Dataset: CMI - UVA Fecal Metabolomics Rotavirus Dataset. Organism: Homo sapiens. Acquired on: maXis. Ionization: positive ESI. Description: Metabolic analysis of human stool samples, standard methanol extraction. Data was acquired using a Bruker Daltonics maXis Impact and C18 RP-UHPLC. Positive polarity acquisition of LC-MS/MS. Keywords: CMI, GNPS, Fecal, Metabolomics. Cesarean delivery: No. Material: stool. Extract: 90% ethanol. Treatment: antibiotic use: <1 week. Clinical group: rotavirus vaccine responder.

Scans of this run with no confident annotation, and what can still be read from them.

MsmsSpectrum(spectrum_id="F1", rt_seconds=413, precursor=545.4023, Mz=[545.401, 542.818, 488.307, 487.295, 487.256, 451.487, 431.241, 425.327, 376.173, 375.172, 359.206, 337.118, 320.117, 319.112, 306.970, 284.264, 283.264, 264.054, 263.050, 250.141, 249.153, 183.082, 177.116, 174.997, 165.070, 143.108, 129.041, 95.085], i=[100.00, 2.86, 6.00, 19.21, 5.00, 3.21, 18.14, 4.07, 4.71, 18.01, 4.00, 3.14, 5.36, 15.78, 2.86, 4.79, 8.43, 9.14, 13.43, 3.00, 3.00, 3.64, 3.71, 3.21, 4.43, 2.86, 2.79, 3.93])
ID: Unknown.

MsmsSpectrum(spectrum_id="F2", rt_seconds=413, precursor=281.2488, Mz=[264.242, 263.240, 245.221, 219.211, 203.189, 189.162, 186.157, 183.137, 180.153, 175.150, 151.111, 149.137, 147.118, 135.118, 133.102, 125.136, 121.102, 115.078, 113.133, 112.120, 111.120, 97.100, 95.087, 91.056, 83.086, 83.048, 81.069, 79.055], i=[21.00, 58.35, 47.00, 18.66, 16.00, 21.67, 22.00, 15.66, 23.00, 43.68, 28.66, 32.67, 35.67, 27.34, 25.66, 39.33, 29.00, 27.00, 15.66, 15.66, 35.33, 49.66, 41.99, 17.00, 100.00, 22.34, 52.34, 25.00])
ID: Composition C18H33O2+; not identified further.

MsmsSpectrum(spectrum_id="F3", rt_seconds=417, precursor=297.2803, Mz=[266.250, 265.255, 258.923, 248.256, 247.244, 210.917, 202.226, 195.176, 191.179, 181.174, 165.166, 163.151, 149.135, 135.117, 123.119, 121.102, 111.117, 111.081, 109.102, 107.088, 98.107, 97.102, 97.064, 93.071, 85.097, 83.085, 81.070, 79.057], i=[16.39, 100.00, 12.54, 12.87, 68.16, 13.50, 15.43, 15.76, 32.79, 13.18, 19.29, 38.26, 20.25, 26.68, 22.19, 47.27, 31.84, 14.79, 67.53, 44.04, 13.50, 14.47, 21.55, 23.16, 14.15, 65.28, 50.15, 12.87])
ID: Tentatively the lipid FA 18:1 methyl ester (C19H36O2, [M+H]+). Confidence 0.53.
Peaks: 81.070 = C6H9+; 83.085 = C6H11+; 93.071 = C7H9+; 97.064 = C6H9O+; 97.102 = C7H13+; 109.102 = C8H13+ loss of C11H24O2; 111.081 = C7H11O+ loss of C12H26O; 111.117 = C8H15+ loss of C11H22O2; 121.102 = C9H13+ loss of C10H24O2; 123.119 = C9H15+ loss of C10H22O2; 135.117 = C10H15+ loss of C9H22O2; 195.176 = C13H23O+ loss of C6H14O; 247.244 = C18H31+ loss of CH6O2; 265.255 = C18H33O+ loss of CH4O
